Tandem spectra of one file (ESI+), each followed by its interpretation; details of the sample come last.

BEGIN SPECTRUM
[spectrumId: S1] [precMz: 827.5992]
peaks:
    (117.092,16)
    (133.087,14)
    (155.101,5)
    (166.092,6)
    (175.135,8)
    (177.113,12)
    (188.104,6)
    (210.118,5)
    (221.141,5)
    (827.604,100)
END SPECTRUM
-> No formula scored well. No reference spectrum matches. Eluted at 21.0 min.

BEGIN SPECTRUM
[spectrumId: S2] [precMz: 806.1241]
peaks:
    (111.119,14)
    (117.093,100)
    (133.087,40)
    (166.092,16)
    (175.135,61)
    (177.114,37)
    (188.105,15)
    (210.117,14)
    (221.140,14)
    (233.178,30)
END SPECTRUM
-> Low-mass fragments fit 111.119 C8H15+. No formula scored well. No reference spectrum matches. Eluted at 21.6 min.

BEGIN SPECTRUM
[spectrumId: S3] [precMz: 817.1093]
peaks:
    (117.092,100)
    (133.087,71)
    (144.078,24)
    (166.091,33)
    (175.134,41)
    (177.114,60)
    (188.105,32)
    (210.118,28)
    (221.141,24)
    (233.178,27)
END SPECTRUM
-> No formula scored well. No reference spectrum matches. Eluted at 21.0 min.

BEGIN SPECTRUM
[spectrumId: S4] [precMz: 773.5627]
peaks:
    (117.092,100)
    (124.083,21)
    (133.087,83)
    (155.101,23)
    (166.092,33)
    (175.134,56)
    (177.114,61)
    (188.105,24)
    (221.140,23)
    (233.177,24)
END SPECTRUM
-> Likely formula C39H80O14 ([M+H]+, ion C39H81O14+). Likely class: Organooxygen compounds. Confidence 0.79. Eluted at 20.7 min.
Fragment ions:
  m/z 233.177 C12H25O4+
  m/z 175.134 C9H19O3+
  m/z 117.092 C6H13O2+

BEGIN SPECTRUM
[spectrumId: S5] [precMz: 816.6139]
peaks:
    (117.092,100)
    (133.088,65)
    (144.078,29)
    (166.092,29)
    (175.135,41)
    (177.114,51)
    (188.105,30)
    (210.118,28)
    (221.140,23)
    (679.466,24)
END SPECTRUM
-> No formula scored well. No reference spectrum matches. Eluted at 21.2 min.

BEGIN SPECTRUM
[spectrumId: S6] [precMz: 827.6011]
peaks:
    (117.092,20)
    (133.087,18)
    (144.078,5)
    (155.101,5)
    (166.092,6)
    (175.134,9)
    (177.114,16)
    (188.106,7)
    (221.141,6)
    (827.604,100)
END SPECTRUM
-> No formula scored well. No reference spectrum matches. Eluted at 20.7 min.

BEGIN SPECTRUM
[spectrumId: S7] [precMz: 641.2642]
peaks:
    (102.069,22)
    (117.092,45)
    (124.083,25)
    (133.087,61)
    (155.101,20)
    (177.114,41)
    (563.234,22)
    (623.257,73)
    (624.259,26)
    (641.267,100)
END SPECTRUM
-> Likely formula C35H36N4O8 ([M+H]+, ion C35H37N4O8+). Confidence 0.79. Eluted at 20.9 min.
Fragment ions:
  m/z 641.267 precursor
  m/z 623.257 C35H35N4O7+ (loss of H2O)
  m/z 563.234 C33H31N4O5+ (loss of C2H6O3)
  m/z 117.092 C6H13O2+

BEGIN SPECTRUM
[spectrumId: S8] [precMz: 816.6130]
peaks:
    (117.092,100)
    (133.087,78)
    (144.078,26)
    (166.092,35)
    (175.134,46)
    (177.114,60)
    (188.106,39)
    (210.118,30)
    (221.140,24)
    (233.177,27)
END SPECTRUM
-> No formula scored well. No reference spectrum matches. Eluted at 20.6 min.

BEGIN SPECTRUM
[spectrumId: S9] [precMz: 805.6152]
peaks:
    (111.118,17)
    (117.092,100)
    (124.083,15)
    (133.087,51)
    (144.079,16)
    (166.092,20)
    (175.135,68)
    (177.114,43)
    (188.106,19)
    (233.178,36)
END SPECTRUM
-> Low-mass fragments fit 111.118 C8H15+. No formula scored well. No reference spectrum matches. Eluted at 21.3 min.

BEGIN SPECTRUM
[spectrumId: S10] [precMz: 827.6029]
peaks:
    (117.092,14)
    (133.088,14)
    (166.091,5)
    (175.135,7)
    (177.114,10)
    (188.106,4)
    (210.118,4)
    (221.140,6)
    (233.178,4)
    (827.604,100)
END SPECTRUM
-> No formula scored well. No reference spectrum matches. Eluted at 21.2 min.

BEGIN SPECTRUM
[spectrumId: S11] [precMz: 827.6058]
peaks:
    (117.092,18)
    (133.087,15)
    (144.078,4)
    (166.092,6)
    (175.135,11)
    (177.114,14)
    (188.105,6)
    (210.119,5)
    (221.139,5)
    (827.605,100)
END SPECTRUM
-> No formula scored well. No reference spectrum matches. Eluted at 20.9 min.

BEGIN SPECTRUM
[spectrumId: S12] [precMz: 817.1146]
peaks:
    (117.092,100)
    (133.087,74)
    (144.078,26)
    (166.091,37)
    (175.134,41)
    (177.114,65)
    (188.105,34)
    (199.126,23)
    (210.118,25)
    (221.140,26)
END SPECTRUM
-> No formula scored well. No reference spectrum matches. Eluted at 20.4 min.

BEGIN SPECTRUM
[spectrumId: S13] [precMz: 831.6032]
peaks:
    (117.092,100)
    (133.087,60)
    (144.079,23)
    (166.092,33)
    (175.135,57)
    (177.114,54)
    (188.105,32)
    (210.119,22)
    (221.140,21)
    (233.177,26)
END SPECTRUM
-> Tentative composition C42H87O15+. This scan alone may not settle the call. Confidence 0.70. Eluted at 20.5 min.
Ranked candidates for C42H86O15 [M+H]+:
  CC(O)COC(C)COC(C)COC(C)COC(C)COC(C)COC(C)COC(C)COC(C)COC(C)COC(C)COC(C)COC(C)COC(C)CO (11%)
  something else (89%)
Fragment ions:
  m/z 233.177 C12H25O4+
  m/z 175.135 C9H19O3+
  m/z 117.092 C6H13O2+

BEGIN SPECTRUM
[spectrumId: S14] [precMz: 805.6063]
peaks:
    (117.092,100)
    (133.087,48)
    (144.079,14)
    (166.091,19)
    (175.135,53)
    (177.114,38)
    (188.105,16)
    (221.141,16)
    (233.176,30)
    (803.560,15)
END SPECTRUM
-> No formula scored well. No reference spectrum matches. Eluted at 21.2 min.

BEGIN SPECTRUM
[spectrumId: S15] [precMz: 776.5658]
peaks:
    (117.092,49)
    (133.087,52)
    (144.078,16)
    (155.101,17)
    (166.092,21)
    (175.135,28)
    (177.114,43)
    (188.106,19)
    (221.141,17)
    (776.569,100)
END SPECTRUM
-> No formula scored well. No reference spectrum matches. Eluted at 21.4 min.

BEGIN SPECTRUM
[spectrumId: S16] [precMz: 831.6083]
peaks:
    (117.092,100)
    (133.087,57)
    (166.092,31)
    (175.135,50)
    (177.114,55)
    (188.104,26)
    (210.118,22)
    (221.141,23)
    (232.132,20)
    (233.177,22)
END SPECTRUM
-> Likely formula C42H86O15 ([M+H]+, ion C42H87O15+). This scan alone may not settle the call. Confidence 0.72. Eluted at 20.5 min.
Ranked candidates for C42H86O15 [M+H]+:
  CC(O)COC(C)COC(C)COC(C)COC(C)COC(C)COC(C)COC(C)COC(C)COC(C)COC(C)COC(C)COC(C)COC(C)CO (13%)
  something else (87%)
Fragment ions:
  m/z 233.177 C12H25O4+
  m/z 175.135 C9H19O3+
  m/z 117.092 C6H13O2+

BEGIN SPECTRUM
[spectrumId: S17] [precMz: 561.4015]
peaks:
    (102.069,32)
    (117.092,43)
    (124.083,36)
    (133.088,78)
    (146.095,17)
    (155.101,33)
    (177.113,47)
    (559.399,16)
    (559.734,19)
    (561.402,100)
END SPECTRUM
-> Tentatively Octaethylene glycol monododecyl ether, CCCCCCCCCCCCOCCOCCOCCOCCOCCOCCOCCOCCO or a related isomer (C28H58O9, [M+Na]+). Confidence 0.51. Eluted at 20.8 min.
Ranked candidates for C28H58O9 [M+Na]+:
  Octaethylene glycol monododecyl ether, CCCCCCCCCCCCOCCOCCOCCOCCOCCOCCOCCOCCO (51%)
  something else (49%)
Fragment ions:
  m/z 561.402 precursor
  m/z 117.092 C6H13O2+

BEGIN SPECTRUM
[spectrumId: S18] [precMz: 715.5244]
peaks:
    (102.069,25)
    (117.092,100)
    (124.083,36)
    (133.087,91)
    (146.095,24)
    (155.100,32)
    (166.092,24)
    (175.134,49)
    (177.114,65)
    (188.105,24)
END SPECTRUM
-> Tentative composition C36H75O13+. Confidence 0.58. Eluted at 20.5 min.
Fragment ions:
  m/z 175.134 C9H19O3+
  m/z 117.092 C6H13O2+

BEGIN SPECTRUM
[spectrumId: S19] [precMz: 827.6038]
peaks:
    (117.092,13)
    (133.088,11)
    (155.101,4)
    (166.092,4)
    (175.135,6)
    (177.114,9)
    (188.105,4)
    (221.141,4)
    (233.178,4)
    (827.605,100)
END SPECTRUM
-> No formula scored well. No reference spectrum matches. Eluted at 21.4 min.

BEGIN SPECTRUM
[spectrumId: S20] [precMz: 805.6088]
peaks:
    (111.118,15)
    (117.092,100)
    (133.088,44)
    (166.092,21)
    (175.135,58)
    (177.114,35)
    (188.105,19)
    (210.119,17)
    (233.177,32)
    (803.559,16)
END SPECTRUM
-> Low-mass fragments fit 111.118 C8H15+. No formula scored well. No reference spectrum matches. Eluted at 21.5 min.

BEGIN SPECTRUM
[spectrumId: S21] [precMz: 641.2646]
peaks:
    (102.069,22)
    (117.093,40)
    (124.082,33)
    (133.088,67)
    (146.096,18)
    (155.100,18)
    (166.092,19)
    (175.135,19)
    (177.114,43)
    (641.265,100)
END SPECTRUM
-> Likely formula C35H36N4O8 ([M+H]+, ion C35H37N4O8+). Confidence 0.79. Eluted at 20.7 min.
Fragment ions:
  m/z 641.265 precursor
  m/z 175.135 C9H19O3+
  m/z 146.096 C10H12N+
  m/z 117.093 C6H13O2+

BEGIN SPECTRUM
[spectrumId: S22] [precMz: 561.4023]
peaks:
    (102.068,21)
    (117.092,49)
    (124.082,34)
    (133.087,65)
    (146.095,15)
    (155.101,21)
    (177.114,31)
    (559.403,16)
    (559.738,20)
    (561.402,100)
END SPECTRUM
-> Tentatively Octaethylene glycol monododecyl ether, CCCCCCCCCCCCOCCOCCOCCOCCOCCOCCOCCOCCO or a related isomer (C28H58O9, [M+Na]+). Confidence 0.51. Eluted at 21.3 min.
Ranked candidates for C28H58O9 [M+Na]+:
  Octaethylene glycol monododecyl ether, CCCCCCCCCCCCOCCOCCOCCOCCOCCOCCOCCOCCO (51%)
  something else (49%)
Fragment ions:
  m/z 561.402 precursor
  m/z 117.092 C6H13O2+

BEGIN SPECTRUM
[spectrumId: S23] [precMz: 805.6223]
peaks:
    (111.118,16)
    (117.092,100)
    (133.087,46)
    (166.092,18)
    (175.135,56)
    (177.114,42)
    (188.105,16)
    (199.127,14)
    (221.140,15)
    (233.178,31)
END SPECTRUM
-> Low-mass fragments fit 111.118 C8H15+. No formula scored well. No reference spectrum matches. Eluted at 21.4 min.

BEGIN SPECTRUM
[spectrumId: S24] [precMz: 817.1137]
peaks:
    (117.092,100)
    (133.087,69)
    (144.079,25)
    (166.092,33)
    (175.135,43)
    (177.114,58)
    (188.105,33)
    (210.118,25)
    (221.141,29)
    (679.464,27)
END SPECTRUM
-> No formula scored well. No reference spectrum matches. Eluted at 20.9 min.

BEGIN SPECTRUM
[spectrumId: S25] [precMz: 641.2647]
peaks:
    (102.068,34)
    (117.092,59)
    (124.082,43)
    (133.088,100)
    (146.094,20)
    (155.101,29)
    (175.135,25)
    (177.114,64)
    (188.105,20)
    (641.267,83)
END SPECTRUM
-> Likely formula C35H36N4O8 ([M+H]+, ion C35H37N4O8+). Confidence 0.79. Eluted at 20.8 min.
Fragment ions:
  m/z 641.267 precursor
  m/z 188.105 C7H14N3O3+
  m/z 175.135 C9H19O3+
  m/z 146.094 C5H12N3O2+
  m/z 117.092 C6H13O2+

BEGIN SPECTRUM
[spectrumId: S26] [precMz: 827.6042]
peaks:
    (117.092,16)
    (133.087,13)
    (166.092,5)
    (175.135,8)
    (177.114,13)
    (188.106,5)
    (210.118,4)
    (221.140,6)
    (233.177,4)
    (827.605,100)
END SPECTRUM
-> No formula scored well. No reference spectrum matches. Eluted at 21.2 min.

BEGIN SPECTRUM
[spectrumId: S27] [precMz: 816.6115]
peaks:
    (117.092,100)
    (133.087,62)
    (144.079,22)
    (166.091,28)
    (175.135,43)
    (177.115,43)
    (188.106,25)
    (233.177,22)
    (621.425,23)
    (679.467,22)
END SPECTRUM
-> No formula scored well. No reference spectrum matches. Eluted at 21.5 min.

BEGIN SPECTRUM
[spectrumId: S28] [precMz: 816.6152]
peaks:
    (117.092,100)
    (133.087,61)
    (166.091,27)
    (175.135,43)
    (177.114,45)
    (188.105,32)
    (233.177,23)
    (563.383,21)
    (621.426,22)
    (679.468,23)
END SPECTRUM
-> No formula scored well. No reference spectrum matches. Eluted at 21.6 min.

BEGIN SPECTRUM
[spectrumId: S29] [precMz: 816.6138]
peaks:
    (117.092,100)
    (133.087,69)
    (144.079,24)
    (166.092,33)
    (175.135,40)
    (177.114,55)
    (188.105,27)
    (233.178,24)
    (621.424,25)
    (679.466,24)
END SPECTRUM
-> No formula scored well. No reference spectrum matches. Eluted at 21.3 min.

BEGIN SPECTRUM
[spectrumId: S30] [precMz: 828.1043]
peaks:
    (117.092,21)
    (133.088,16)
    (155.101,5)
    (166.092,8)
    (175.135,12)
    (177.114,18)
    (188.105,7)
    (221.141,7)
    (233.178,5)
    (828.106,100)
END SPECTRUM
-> No formula scored well. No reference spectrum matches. Eluted at 20.5 min.

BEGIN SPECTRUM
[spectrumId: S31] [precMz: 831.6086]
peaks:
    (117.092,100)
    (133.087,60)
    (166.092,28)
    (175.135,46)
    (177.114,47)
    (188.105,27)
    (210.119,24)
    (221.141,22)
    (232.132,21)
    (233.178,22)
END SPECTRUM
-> Likely formula C42H86O15 ([M+H]+, ion C42H87O15+). Confidence 0.79. Eluted at 20.4 min.
Ranked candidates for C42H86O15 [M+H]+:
  CC(O)COC(C)COC(C)COC(C)COC(C)COC(C)COC(C)COC(C)COC(C)COC(C)COC(C)COC(C)COC(C)COC(C)CO (13%)
  something else (87%)
Fragment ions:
  m/z 233.178 C12H25O4+
  m/z 175.135 C9H19O3+
  m/z 117.092 C6H13O2+

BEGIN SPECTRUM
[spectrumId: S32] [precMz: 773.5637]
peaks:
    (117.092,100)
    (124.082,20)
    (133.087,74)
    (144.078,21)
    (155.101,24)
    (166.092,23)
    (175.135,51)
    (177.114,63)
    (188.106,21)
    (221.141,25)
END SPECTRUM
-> Likely formula C39H80O14 ([M+H]+, ion C39H81O14+). Confidence 0.79. Eluted at 20.4 min.
Fragment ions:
  m/z 175.135 C9H19O3+
  m/z 117.092 C6H13O2+

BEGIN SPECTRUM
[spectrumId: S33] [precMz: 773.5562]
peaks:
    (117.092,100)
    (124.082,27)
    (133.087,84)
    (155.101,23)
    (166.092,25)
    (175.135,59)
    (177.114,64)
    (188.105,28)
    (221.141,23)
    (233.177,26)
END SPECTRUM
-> No formula scored well. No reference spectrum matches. Eluted at 20.5 min.

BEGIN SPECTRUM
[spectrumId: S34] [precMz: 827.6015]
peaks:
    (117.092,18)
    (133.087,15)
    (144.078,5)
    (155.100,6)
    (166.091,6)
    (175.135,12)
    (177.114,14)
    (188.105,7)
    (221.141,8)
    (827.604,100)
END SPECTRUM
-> No formula scored well. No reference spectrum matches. Eluted at 20.6 min.

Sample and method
Species: Nostoc calcicola
Mass spectrometer: impact
Preparation in this study: Cyanobacterial extracts fractionated by activity-guided chromatography; bioactive fractions analysed by LC-HRMS/MS (Bruker impact QTOF) and GNPS dereplication.
Fraction: BA7
Title: Fractionation of strain 142 and 5
